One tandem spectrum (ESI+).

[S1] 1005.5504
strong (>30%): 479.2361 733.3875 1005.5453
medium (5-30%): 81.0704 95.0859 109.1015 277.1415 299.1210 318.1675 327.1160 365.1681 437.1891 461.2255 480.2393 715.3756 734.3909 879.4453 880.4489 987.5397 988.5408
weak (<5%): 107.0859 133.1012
Mass differences fit H2O to 987.5397. Low-mass fragments fit 109.1015 C8H13+, 95.0859 C7H11+. Observed at 10.1 min.

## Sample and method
Source given for the study: environmental samples
Instrument: Q Exactive HF
Preparation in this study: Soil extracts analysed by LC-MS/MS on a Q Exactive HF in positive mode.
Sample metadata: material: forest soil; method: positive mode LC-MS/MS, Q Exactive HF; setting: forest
Project: Tuebingen Forest Soil Meta-Metabolome
Keywords: Soil, Meta-Metabolome
MassIVE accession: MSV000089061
